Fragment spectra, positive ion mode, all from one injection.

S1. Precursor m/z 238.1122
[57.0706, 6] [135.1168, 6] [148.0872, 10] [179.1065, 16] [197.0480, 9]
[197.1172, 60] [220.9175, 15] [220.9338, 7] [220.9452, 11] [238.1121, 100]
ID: Low-mass fragments fit 148.0872 C8H10N3+, 135.1168 C10H15+. Eluted at 5.4 min.

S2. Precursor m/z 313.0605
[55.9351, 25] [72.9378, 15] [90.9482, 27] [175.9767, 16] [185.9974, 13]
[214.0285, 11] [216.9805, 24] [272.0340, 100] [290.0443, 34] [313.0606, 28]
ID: Likely iron adduct ion: FeC12H19NO5+. Estimated probability 0.92. Eluted at 5.3 min.

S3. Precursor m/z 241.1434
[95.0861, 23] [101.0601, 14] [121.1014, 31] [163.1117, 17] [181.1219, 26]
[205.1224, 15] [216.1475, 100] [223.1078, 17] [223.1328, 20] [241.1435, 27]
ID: C13H21O4+; most likely C13H20O4 as [M+H]+. No structure assigned. Estimated probability 0.80. Eluted at 5.5 min.
Peak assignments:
  95.0861 C7H11+
  101.0601 C5H9O2+
  121.1014 C9H13+
  163.1117 C11H15O+
  181.1219 C11H17O2+
  205.1224 C13H17O2+
  223.1328 C13H19O3+
  241.1435 C13H21O4+ precursor

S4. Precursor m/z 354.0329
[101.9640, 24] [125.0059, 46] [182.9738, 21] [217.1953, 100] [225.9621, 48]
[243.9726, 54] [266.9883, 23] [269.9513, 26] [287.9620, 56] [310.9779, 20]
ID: Likely inorganic or metal-containing ion. Estimated probability 0.80. Eluted at 5.3 min.

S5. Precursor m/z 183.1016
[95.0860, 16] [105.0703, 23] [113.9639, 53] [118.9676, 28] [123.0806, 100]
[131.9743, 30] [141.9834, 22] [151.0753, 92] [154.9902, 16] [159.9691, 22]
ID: The ion is C10H15O3+. A better scan would help confirm this. Estimated probability 0.98. Eluted at 5.5 min.
Peak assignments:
  95.0860 C7H11+
  105.0703 C8H9+
  123.0806 C8H11O+
  151.0753 C9H11O2+

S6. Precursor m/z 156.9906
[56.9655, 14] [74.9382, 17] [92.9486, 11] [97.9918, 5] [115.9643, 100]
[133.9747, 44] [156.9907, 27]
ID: Likely inorganic or metal-containing ion. Estimated probability 0.80. Eluted at 5.4 min.

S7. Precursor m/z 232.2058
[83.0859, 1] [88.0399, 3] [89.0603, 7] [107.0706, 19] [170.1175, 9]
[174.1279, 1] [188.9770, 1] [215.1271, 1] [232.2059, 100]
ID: Low-mass fragments fit 174.1279 C12H16N+. Eluted at 5.3 min.

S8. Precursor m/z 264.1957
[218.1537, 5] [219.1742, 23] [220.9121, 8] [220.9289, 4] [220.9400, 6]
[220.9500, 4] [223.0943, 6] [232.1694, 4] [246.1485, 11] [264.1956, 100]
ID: Tentative composition C16H26NO2+. Eluted at 5.5 min.

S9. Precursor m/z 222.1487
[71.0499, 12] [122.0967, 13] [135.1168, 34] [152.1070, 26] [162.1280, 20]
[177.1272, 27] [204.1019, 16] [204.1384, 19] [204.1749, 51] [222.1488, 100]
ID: The ion is C13H20NO2+. Estimated probability 0.95. Eluted at 5.4 min.
Peak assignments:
  71.0499 C4H7O+
  122.0967 C8H12N+
  135.1168 C10H15+
  152.1070 C9H14NO+
  162.1280 C11H16N+
  177.1272 C12H17O+
  204.1384 C13H18NO+
  222.1488 C13H20NO2+ precursor

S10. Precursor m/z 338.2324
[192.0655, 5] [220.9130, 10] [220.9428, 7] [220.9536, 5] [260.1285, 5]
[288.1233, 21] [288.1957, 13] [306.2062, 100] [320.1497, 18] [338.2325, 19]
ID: Tentative composition C19H32NO4+. Another ion of the same compound would help confirm this. Estimated probability 0.87. Eluted at 5.4 min.
Peak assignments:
  288.1957 C18H26NO2+
  306.2062 C18H28NO3+
  338.2325 C19H32NO4+ precursor

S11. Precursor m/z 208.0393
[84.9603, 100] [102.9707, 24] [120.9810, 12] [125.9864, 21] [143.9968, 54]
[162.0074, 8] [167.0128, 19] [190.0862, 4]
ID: Likely calcium adduct ion: CaC7H10N3O2+. Estimated probability 0.80. Eluted at 5.4 min.

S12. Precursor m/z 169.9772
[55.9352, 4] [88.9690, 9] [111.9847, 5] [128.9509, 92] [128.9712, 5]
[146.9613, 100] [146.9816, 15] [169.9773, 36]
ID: Likely inorganic or metal-containing ion. Estimated probability 0.80. Eluted at 5.3 min.

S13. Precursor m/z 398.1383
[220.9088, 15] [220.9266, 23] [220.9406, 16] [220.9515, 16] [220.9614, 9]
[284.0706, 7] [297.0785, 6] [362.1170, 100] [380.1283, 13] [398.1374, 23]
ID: Losses from the precursor: H2O to 380.1283, 2 H2O to 362.1170. Eluted at 5.3 min.

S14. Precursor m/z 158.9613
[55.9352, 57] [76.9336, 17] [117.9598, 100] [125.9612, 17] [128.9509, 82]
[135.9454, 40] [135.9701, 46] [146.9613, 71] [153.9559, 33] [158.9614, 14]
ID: Likely inorganic or metal-containing ion. Estimated probability 0.80. Eluted at 5.4 min.

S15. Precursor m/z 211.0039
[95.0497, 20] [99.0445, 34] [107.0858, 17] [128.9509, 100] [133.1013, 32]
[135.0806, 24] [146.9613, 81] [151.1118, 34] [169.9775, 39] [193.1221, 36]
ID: Likely iron adduct ion: FeC6H9N3O2+. Estimated probability 0.72. Eluted at 5.5 min.

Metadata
Source given for the study: environmental samples
Run details: material: algae extract; extract: PPL solid-phase extraction; method: laboratory 8
Data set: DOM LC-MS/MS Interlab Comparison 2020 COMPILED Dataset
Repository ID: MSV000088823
